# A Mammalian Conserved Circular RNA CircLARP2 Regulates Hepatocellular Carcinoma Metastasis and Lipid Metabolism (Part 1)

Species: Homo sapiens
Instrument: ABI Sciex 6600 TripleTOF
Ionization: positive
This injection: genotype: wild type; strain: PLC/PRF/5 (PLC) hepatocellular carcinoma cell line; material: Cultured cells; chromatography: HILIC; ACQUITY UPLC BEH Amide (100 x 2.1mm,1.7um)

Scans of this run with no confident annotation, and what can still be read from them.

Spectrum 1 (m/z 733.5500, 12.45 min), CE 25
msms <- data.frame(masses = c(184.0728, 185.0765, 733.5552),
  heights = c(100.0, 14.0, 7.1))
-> Ion formula probably C39H78N2O8P+. (p = 0.60).
Annotated peaks: 184.0728 = C5H15NO4P+; 733.5552 = C39H78N2O8P+ (precursor)

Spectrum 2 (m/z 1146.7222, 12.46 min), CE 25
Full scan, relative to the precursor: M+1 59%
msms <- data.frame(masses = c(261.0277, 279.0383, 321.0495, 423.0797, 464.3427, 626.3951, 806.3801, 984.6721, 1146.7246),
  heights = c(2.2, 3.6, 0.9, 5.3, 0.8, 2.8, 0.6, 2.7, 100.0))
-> Ion formula probably C58H109KNO18+. Another ion of the same compound would help confirm this. (p = 0.50).
Annotated peaks: 261.0277 = C12H7NO6+•; 279.0383 = C12H9NO7+•; 984.6721 = C52H99KNO13+; 1146.7246 = C58H109KNO18+ (precursor)

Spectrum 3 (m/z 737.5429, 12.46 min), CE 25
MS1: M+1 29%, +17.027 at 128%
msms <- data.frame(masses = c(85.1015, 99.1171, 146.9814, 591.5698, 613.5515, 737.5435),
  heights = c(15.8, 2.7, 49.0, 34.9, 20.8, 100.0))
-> Low-mass fragments fit 99.1171 C7H15+, 85.1015 C6H13+.

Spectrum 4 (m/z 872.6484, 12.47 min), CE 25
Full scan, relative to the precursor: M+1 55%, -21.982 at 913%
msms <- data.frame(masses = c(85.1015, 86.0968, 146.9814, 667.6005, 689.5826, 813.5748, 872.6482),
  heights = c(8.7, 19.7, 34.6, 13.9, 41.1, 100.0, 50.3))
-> Ion C50H92NNaO7P+, likely [M+Na]+ of C50H92NO7P; structure open. Class: Glycerophospholipids. (p = 0.97).
Annotated peaks: 85.1015 = C6H13+; 86.0968 = C5H12N+; 146.9814 = C2H5NaO4P+; 813.5748 = C47H83NaO7P+ (C3H9N lost); 872.6482 = C50H92NNaO7P+ (precursor)

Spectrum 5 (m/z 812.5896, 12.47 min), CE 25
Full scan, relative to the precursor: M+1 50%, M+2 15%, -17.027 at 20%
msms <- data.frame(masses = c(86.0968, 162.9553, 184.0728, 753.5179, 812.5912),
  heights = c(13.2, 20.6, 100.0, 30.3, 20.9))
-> Tentatively the lipid PC O-36:1 (C44H88NO7P, [M+K]+). Another ion of the same compound would help confirm this. (p = 0.69).
Annotated peaks: 86.0968 = C5H12N+; 162.9553 = C2H5KO4P+; 753.5179 = C41H79KO7P+ (C3H9N lost); 812.5912 = C44H88KNO7P+ (precursor)

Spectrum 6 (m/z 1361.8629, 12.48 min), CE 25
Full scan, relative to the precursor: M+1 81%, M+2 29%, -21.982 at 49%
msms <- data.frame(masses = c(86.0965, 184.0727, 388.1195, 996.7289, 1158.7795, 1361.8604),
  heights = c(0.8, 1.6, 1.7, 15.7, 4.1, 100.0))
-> Ion formula probably C68H126N2NaO23+.

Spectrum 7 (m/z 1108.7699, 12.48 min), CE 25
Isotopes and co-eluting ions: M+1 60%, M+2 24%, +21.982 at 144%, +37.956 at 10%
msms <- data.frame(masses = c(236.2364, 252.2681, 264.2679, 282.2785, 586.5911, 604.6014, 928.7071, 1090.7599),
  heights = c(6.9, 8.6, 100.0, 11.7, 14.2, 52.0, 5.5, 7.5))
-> Ion C58H110NO18+, likely [M+H]+ of C58H109NO18; structure open. Class: Sphingolipids. (p = 0.99).
Possible structures for C58H109NO18 [M+H]+ (probability): CCCCCCCCCCCCCC=CC(O)C(COC1OC(CO)C(OC2OC(CO)C(OC3OC(CO)C(O)C(O)C3O)C(O)C2O)C(O)C1O)NC(=O)CCCCCCCCCCCCCCCCCCCCC, p=0.29; CCCCCCCCCCCCCC=CC(O)C(COC1OC(COC2OC(CO)C(OC3OC(CO)C(O)C(O)C3O)C(O)C2O)C(O)C(O)C1O)NC(=O)CCCCCCCCCCCCCCCCCCCCC, p=0.10; iGb3Cer d18:1/22:0, CCCCCCCCCCCCCC=CC(O)C(COC1OC(CO)C(OC2OC(CO)C(O)C(OC3OC(CO)C(O)C(O)C3O)C2O)C(O)C1O)NC(=O)CCCCCCCCCCCCCCCCCCCCC, p=0.06; something else, p=0.55
Annotated peaks: 236.2364 = C16H30N+; 252.2681 = C17H34N+; 264.2679 = C18H34N+; 282.2785 = C18H36NO+; 928.7071 = C52H98NO12+; 1090.7599 = C58H108NO17+ (H2O lost)

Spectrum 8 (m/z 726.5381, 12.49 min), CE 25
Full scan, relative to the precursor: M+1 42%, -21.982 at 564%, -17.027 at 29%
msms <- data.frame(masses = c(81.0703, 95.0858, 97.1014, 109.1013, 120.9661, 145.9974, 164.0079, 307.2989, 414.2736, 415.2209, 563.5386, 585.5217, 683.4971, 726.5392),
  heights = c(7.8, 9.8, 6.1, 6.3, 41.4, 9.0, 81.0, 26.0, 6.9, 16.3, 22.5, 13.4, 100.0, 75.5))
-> Ion C39H78NNaO7P+, likely [M+Na]+ of C39H78NO7P; structure open. Class: Glycerophospholipids. (p = 0.92).
Annotated peaks: 81.0703 = C6H9+; 95.0858 = C7H11+; 97.1014 = C7H13+; 109.1013 = C8H13+; 145.9974 = C2H6NNaO3P+; 164.0079 = C2H8NNaO4P+; 307.2989 = C21H39O+; 414.2736 = C20H42NNaO4P+; 415.2209 = C19H37NaO6P+; 585.5217 = C37H70NaO3+; 683.4971 = C37H73NaO7P+ (C2H5N lost); 726.5392 = C39H78NNaO7P+ (precursor)

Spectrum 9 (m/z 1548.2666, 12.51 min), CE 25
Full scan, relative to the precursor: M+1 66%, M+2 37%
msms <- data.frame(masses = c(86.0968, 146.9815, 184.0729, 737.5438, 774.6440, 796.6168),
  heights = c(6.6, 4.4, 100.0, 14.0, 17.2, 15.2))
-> Probably PC O-36:1, C44H88NO7P, as [2M+H]+. Another ion of the same compound would help confirm this. (p = 0.89).
Annotated peaks: 86.0968 = C5H12N+; 184.0729 = C5H15NO4P+

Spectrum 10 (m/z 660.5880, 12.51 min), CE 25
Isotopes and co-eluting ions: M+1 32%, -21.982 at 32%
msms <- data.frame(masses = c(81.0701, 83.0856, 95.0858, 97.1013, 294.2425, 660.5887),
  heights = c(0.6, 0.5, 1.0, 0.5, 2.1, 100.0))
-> Low-mass fragments fit 97.1013 C7H13+, 95.0858 C7H11+, 83.0856 C6H11+, 81.0701 C6H9+. Formula candidates: C40H79NNaO4+, score 0.42.

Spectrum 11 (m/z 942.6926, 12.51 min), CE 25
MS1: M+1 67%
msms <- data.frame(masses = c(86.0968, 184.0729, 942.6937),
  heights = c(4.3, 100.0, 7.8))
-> Probably PC 48:8, C56H96NO8P, as [M+H]+. (p = 0.72).
Annotated peaks: 86.0968 = C5H12N+; 184.0729 = C5H15NO4P+; 942.6937 = C56H97NO8P+ (precursor)

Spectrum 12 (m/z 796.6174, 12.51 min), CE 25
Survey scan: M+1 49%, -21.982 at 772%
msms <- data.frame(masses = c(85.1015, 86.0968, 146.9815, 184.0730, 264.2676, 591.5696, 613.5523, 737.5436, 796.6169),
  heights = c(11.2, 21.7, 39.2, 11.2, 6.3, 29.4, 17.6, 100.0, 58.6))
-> Ion formula probably C44H88NNaO7P+. Class: Glycerophospholipids. (p = 0.76).
Annotated peaks: 85.1015 = C6H13+; 86.0968 = C5H12N+; 146.9815 = C2H5NaO4P+; 613.5523 = C39H74NaO3+; 737.5436 = C41H79NaO7P+ (C3H9N lost); 796.6169 = C44H88NNaO7P+ (precursor)

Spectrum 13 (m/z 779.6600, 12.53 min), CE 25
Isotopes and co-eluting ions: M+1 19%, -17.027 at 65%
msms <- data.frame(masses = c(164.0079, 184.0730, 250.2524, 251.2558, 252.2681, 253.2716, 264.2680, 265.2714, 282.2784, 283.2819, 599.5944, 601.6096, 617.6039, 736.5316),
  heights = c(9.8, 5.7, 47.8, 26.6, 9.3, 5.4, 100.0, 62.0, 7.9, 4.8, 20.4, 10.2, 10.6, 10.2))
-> Probably HexCer 41:2;O2, C47H89NO8, as [M+H-H2O]+. What was isolated is the M+1 isotope of that ion. (p = 0.89)

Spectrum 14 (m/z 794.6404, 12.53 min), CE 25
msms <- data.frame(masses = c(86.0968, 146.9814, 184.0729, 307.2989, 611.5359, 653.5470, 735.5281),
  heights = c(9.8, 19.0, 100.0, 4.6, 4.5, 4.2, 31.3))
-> Ion formula probably C47H89NO6P+. Another ion of the same compound would help confirm this. (p = 0.66) The spectrum may be mixed.
Annotated peaks: 86.0968 = C5H12N+; 184.0729 = C5H15NO4P+; 307.2989 = C21H39O+

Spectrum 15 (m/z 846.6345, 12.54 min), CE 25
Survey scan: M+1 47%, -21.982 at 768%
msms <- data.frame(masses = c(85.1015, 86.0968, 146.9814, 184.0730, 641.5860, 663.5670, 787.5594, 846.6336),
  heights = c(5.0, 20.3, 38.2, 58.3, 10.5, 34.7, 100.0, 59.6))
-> Tentatively the lipid PC O-40:4 (C48H90NO7P, [M+Na]+). Another ion of the same compound would help confirm this. (p = 0.63).
Annotated peaks: 85.1015 = C6H13+; 86.0968 = C5H12N+; 146.9814 = C2H5NaO4P+; 787.5594 = C45H81NaO7P+ (C3H9N lost); 846.6336 = C48H90NNaO7P+ (precursor)
